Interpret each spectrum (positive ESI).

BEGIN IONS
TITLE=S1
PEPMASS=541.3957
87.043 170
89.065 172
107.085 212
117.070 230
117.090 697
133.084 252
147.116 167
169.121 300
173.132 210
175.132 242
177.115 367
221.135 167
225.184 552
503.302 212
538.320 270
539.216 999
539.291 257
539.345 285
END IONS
Ion formula probably C27H57O10+. This scan alone may not settle the call. Some main peaks are unassigned, so the spectrum may be mixed. RT = 206 s

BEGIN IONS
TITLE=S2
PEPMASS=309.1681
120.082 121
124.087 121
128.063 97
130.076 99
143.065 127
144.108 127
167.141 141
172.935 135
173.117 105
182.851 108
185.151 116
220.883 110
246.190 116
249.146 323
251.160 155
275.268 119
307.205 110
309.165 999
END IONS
Losses from the precursor: C2H4O2 to 249.146. Fragments with one fitting formula: 173.117 C9H17O3+. No confident formula. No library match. RT = 209 s

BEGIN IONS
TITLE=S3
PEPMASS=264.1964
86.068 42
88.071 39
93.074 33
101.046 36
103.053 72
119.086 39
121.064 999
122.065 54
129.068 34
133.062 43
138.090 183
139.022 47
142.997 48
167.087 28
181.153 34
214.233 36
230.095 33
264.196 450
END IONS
Fragments with one fitting formula: 103.053 C8H7+. Formula candidates: C16H26NO2+ (33% of fragment height). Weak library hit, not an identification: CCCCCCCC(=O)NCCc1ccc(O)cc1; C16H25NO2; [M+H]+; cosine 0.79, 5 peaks. RT = 211 s

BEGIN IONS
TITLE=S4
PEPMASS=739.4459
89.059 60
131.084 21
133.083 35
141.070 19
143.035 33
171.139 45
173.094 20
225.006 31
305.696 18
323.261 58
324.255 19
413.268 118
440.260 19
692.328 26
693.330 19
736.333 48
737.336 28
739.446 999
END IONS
Ion formula probably C34H68NaO15+. Another ion of the same compound would help confirm this. RT = 226 s

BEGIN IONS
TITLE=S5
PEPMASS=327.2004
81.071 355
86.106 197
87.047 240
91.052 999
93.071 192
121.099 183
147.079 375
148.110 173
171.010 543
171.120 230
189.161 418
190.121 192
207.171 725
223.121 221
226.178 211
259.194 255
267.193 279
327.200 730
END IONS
Ion formula probably C14H31O8+. This spectrum alone may not be enough to confirm it. Some main peaks are unassigned, so the spectrum may be mixed. RT = 249 s

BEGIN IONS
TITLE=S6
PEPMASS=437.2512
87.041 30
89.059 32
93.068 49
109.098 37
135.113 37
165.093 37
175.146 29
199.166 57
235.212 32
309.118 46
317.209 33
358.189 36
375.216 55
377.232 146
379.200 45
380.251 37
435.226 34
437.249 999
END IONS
Fragments with one fitting formula: 89.059 C4H9O2+. Possible markers: 89.059 (polyethylene glycol unit). No confident formula. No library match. RT = 270 s

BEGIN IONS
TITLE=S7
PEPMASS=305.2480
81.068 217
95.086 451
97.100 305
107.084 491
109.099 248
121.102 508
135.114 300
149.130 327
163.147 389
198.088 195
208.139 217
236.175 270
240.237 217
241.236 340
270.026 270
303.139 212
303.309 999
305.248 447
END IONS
Ion formula C20H33O2+; adduct and structure open. Some main peaks are unassigned, so the spectrum may be mixed. RT = 283 s

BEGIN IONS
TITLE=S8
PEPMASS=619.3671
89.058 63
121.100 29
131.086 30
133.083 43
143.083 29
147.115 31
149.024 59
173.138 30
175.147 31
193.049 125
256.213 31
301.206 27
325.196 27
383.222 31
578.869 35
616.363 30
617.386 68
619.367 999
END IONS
Fragments with one fitting formula: 173.138 C7H17N4O+, 121.100 C9H13+. No confident formula. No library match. RT = 284 s

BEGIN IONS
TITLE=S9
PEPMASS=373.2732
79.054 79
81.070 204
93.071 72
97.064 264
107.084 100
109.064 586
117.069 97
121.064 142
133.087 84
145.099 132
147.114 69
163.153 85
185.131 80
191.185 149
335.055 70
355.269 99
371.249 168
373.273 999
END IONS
Ion formula C24H37O3+; adduct and structure open. RT = 288 s

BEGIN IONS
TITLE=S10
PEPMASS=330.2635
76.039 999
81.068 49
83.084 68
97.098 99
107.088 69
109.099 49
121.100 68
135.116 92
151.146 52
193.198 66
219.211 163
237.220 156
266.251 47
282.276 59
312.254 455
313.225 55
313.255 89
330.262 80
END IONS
Ion formula C18H36NO4+; adduct and structure open. This scan alone may not settle the call. RT = 292 s.
Peak formulas, by exact mass: m/z 330.262 C18H36NO4+ (precursor) | m/z 237.220 C16H29O+ | m/z 219.211 C16H27+ | m/z 135.116 C10H15+ | m/z 121.100 C9H13+ | m/z 76.039 C2H6NO2+
Chance of each structure for C18H35NO4 [M+H]+: 0.40 3-hydroxyhexadecanoyl glycine, CCCCCCCCCCCCCC(O)CC(=O)NCC(=O)O | 0.60 other

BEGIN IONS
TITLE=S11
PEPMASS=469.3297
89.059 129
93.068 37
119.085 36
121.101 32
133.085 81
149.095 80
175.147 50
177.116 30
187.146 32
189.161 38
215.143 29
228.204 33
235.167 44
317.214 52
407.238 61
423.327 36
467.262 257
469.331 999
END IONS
Fragments with one fitting formula: 149.095 C10H13O+, 133.085 C6H13O3+, 121.101 C9H13+, 119.085 C9H11+, 89.059 C4H9O2+. Possible markers: 133.085 (polyethylene glycol unit), 89.059 (polyethylene glycol unit). No confident formula. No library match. RT = 314 s

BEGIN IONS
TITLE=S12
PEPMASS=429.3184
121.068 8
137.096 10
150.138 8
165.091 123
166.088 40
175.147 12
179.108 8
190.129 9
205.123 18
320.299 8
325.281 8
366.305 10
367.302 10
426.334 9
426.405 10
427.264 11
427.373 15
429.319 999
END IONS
Ion formula probably C22H46NaO6+. Another ion of the same compound would help confirm this. RT = 325 s

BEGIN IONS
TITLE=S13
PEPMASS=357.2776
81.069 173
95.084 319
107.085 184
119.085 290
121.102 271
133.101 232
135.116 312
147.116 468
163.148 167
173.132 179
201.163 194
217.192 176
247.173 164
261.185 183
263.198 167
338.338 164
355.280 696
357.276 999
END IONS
Ion formula C24H37O2+; adduct and structure open. RT = 333 s

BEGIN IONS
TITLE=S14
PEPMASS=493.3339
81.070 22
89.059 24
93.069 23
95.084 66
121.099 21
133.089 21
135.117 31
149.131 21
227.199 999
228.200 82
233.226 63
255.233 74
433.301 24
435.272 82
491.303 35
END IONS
Ion C25H49O9+, likely [M+H]+ of C25H48O9; structure open. RT = 334 s.
Peak formulas, by exact mass: m/z 233.226 C17H29+ | m/z 227.199 C14H27O2+ | m/z 95.084 C7H11+
Chance of each structure for C25H48O9 [M+H]+: 0.34 CCCCCCCCCCCC(=O)OCCOCCOCCOCCOCCOCCC(=O)O | 0.15 CCCCCCCCCCCC(=O)OCCOCCOCCOCCOCCOCC(=O)OC | 0.51 other

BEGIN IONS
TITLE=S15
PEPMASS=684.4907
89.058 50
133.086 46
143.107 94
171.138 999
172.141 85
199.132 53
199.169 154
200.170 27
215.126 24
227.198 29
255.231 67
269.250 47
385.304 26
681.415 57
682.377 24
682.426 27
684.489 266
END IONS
Ion C34H70NO12+, likely [M+NH4]+ of C34H66O12; structure open. This scan alone may not settle the call. RT = 355 s.
Peak formulas, by exact mass: m/z 684.489 C34H70NO12+ (precursor) | m/z 255.231 C16H31O2+ | m/z 199.169 C12H23O2+ | m/z 199.132 C11H19O3+ | m/z 171.138 C10H19O2+ | m/z 133.086 C6H13O3+
Chance of each structure for C34H66O12 [M+NH4]+: 0.29 CCCCCCCC(=O)OCCOCCOCCOCCOCCOCCOCCOCCOCCOC(=O)CCCCCCC | 0.06 CCCCC(CC)C(=O)OCCOCCOCCOCCOCCOCCOCCOCCOCCOC(=O)C(CC)CCCC | 0.03 CCCCCCCC(=O)OCCOCCOCCOCCOCCOCCOCCOCCOCCOC(=O)C(CC)CCCC | 0.62 other

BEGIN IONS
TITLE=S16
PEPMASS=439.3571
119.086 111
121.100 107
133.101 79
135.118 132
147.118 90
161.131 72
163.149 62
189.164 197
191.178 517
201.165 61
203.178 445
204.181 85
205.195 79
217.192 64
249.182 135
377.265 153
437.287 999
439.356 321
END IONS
Fragments with one fitting formula: 161.131 C12H17+, 121.100 C9H13+. No confident formula. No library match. RT = 367 s

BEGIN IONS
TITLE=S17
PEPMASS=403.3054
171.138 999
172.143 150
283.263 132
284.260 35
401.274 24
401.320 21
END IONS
Fragments with one fitting formula: 171.138 C10H19O2+. Formula candidates: C22H43O6+ (39% of fragment height). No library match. RT = 374 s

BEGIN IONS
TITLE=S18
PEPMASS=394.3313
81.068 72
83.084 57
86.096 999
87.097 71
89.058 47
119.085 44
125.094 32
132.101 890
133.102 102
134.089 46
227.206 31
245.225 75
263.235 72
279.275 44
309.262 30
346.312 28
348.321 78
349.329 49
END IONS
Formula candidates: C24H44NO3+ (48% of fragment height). If right, neutral C24H43NO3, [M+H]+. Assuming C24H44NO3+: peaks explained: 263.235 C18H31O+, 245.225 C18H29+, 132.101 C6H14NO2+, 119.085 C9H11+, 86.096 C5H12N+. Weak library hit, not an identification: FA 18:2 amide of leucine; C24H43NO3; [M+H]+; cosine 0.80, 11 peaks. RT = 375 s

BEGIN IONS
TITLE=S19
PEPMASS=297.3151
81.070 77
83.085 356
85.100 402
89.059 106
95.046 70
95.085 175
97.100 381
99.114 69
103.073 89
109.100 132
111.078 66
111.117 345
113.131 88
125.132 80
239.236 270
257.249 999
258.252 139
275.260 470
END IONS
Ion formula C20H41O+; adduct and structure open. Some main peaks are unassigned, so the spectrum may be mixed. RT = 402 s

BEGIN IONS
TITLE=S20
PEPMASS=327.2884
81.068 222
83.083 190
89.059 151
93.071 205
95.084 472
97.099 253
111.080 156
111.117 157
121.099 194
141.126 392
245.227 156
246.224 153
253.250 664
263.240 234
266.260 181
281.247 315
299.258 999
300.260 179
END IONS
Ion formula probably C20H39O3+. This scan alone may not settle the call. RT = 408 s

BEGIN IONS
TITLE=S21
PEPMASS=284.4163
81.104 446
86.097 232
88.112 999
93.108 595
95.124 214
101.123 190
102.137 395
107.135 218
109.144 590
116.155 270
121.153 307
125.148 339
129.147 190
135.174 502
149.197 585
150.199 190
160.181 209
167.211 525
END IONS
No confident formula. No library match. RT = 412 s

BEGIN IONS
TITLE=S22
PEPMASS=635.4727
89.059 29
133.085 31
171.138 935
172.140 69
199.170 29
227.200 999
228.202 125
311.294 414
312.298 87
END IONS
[M+H]+ of C34H66O10; a weak lead is CCCCCCCCCCCC(=O)OCCOCCOCCOCCOCCOCCOCCOC(=O)CCCCCCC or something close to it. RT = 435 s.
Peak formulas, by exact mass: m/z 311.294 C20H39O2+ | m/z 227.200 C14H27O2+ | m/z 171.138 C10H19O2+
Chance of each structure for C34H66O10 [M+H]+: 0.68 CCCCCCCCCCCC(=O)OCCOCCOCCOCCOCCOCCOCCOC(=O)CCCCCCC | 0.32 other

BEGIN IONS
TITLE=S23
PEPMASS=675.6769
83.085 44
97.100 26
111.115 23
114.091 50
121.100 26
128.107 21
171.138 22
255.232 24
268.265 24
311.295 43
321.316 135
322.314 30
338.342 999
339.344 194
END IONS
Ion formula probably C44H87N2O2+. Another ion of the same compound would help confirm this. RT = 460 s

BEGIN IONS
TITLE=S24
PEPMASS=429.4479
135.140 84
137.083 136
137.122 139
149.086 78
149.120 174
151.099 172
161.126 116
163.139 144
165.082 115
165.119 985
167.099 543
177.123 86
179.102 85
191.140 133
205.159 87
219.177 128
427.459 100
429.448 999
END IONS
No confident formula. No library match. RT = 512 s

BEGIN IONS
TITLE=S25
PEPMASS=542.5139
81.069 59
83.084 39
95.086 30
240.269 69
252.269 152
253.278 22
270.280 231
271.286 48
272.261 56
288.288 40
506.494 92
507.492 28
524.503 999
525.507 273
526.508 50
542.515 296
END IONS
Ion formula probably C33H68NO4+. This spectrum alone may not be enough to confirm it. RT = 523 s.
Peak formulas, by exact mass: m/z 542.515 C33H68NO4+ (precursor) | m/z 524.503 C33H66NO3+ | m/z 288.288 C17H38NO2+ | m/z 81.069 C6H9+

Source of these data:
Species: Homo sapiens
Mass spectrometer: maXis
Preparation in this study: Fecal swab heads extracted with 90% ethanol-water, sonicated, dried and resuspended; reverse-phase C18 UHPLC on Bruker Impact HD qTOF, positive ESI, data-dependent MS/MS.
Material: feces (swab extract)
Extract: 90% ethanol-water
Study: AMG Veg 500 09222016
Repository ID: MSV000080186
